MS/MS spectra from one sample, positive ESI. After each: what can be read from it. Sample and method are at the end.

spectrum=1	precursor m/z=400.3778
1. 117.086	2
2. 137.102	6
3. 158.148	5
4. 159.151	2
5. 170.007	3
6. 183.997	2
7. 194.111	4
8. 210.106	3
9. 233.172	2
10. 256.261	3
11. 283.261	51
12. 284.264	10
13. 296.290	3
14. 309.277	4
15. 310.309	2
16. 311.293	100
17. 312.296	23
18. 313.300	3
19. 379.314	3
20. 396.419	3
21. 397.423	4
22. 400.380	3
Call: Tentative composition C24H50NO3+. tR 14.2 min.

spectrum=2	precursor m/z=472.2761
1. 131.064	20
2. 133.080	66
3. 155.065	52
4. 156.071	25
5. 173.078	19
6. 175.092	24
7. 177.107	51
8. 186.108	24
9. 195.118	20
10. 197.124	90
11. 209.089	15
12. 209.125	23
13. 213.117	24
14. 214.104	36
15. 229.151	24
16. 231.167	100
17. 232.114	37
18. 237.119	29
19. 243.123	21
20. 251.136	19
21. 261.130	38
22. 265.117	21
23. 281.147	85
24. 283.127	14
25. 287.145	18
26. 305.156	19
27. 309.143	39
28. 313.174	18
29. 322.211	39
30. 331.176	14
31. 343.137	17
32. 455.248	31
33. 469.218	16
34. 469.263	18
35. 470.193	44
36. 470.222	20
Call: Tentative composition C20H42NO11+. This scan alone may not settle the call. Much of the strong signal is not assigned to this ion. tR 3.9 min.

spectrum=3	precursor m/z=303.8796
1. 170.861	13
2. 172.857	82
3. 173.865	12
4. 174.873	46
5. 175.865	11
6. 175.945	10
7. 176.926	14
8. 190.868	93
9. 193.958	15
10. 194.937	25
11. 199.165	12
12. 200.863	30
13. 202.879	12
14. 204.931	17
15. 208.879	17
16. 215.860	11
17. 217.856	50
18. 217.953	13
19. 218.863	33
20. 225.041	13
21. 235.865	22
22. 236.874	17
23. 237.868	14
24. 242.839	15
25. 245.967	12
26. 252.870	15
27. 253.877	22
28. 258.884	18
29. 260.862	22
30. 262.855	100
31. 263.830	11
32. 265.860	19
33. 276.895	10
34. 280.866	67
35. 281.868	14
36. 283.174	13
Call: Likely inorganic or metal-containing ion. (p = 0.80). tR 14.6 min.

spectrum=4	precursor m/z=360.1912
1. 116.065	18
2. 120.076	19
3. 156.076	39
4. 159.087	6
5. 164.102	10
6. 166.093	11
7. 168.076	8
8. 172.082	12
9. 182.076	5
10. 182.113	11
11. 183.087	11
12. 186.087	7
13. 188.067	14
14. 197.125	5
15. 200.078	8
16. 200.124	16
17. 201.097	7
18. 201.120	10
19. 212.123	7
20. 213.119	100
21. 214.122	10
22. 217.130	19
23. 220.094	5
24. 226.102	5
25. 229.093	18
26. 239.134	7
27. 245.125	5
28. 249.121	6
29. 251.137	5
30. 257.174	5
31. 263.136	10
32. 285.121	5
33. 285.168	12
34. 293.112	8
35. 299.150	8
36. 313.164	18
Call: Tentative composition C19H26N3O4+. Much of the strong signal is not assigned to this ion. tR 4.2 min.

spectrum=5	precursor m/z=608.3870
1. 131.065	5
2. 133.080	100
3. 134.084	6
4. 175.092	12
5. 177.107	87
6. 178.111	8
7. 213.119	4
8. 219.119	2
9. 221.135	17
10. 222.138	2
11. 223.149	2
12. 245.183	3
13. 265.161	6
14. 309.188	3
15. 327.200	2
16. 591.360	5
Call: Composition C26H58NO14+; not identified further. This scan alone may not settle the call. Much of the strong signal is not assigned to this ion. tR 4.8 min.

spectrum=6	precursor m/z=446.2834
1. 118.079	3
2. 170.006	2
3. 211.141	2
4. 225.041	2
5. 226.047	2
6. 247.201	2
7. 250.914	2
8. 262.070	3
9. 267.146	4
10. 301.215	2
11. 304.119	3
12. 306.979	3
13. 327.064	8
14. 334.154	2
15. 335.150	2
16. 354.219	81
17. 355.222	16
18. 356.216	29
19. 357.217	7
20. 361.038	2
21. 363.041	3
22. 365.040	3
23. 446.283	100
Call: Tentative composition C27H41ClNO2+. (p = 0.58). tR 8.4 min.
Chance of each structure for C27H41ClNO2 [M]+: Strepthonium A, CC(C)(C)CC(C)(C)c1ccc(OCCOCC[N+](C)(C)Cc2ccccc2)c(Cl)c1 0.26; not listed 0.74

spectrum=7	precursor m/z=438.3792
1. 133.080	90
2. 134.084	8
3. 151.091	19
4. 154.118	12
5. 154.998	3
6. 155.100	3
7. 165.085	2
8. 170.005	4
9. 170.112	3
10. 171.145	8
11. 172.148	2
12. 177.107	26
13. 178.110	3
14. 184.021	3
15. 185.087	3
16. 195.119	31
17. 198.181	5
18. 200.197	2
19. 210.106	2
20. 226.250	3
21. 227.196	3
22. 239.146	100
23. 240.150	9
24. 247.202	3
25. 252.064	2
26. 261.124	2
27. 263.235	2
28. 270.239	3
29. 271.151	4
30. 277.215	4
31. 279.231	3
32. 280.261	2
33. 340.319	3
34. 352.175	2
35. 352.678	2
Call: Tentative composition C23H52NO6+. This scan alone may not settle the call. Much of the strong signal is not assigned to this ion. tR 10.8 min.

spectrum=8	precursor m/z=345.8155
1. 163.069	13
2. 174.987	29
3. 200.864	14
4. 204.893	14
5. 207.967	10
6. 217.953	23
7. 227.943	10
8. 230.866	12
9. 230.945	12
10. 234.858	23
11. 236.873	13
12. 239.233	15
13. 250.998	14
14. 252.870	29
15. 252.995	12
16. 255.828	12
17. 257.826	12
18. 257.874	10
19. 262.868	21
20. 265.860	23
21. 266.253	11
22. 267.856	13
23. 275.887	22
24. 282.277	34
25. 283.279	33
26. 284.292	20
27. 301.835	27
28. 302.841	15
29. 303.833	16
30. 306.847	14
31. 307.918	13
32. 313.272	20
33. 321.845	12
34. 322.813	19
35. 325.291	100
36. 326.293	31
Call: Likely inorganic or metal-containing ion. (p = 0.65). tR 15.4 min.

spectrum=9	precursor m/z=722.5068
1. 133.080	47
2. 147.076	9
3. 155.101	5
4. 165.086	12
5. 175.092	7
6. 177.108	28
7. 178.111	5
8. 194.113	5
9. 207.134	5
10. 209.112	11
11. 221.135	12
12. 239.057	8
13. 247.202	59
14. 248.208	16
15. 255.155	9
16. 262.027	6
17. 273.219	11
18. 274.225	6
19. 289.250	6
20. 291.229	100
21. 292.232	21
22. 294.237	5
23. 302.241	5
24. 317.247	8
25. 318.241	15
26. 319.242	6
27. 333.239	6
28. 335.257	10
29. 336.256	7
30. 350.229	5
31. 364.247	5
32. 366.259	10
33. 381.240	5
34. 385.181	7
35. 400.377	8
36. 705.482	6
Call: Composition C37H72NO12+; not identified further. Much of the strong signal is not assigned to this ion. tR 9.9 min.

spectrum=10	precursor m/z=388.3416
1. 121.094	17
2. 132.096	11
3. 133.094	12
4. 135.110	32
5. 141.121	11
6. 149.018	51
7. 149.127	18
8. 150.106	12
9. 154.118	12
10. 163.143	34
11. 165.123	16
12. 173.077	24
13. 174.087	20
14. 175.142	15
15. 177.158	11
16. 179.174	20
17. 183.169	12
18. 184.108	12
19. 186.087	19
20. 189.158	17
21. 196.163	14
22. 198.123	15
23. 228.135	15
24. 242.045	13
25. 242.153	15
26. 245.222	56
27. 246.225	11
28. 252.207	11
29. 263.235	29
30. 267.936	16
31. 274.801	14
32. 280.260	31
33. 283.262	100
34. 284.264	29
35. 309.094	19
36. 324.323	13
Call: Tentative composition C22H46NO4+. Much of the strong signal is not assigned to this ion. tR 8.7 min.

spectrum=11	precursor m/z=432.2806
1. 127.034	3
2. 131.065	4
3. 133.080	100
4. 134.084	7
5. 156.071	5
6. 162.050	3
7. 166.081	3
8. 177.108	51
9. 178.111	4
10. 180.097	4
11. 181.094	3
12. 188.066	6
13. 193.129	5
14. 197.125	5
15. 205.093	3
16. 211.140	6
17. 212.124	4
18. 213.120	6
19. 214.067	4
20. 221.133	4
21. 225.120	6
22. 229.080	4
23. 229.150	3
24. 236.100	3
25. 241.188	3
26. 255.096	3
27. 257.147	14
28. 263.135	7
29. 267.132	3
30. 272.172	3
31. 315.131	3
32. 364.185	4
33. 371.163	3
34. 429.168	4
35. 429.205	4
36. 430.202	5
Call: Tentative composition C18H42NO10+. This scan alone may not settle the call. Much of the strong signal is not assigned to this ion. tR 4.0 min.

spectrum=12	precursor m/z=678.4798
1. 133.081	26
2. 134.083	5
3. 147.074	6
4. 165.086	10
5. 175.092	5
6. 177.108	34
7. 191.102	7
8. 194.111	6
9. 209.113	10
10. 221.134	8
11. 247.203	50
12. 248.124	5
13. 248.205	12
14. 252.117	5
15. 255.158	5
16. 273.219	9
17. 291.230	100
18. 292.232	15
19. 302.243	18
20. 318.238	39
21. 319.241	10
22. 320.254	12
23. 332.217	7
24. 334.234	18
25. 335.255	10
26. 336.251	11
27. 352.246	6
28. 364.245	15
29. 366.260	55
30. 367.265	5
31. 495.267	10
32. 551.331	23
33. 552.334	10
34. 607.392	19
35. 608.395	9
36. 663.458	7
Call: Tentative composition C35H68NO11+. tR 9.9 min.

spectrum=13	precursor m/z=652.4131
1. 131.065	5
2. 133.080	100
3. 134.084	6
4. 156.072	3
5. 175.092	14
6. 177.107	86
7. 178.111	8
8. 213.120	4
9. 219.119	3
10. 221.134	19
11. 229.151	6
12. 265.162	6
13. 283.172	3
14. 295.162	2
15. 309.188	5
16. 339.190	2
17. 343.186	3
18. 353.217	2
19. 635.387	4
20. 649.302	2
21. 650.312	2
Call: Tentative composition C28H62NO15+. This scan alone may not settle the call. Much of the strong signal is not assigned to this ion. tR 5.0 min.

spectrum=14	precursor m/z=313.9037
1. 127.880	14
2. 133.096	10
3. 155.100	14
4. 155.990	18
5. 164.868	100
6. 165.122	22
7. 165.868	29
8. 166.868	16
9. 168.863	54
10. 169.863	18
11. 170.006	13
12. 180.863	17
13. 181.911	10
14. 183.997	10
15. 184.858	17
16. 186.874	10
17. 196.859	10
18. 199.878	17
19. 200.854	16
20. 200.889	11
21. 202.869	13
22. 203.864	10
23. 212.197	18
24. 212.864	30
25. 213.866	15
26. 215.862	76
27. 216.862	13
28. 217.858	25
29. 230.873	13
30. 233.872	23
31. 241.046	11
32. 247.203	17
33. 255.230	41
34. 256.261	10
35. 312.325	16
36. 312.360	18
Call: Likely inorganic or metal-containing ion. (p = 0.80). tR 14.2 min.

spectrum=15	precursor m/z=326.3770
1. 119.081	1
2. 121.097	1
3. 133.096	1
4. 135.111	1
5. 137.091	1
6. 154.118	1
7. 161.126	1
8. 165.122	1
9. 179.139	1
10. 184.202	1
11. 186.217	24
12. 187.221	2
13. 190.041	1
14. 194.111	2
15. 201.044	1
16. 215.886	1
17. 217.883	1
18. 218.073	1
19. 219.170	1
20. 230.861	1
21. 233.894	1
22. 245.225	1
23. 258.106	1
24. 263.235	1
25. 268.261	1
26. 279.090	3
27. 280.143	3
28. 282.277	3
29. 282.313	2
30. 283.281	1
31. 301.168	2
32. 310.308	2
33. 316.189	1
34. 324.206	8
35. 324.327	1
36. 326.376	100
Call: Tentative composition C22H48N+. tR 14.1 min.

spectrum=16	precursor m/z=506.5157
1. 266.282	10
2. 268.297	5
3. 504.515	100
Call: Likely inorganic or metal-containing ion. (p = 0.80). tR 13.8 min.

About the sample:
Sample origin: Aspergillus oryzae
Mass spectrometer: impact II
Study design: Aspergillus oryzae RIB40 was cultured in three different media (YPD, AF6 and EG:JM) and profiled by LC-MS/MS. The design allows comparison of metabolite profiles across growth media.
Sample metadata: strain: RIB40; medium: YPD
Title: Aspergillus oryzae RIB40 in different media
Accession: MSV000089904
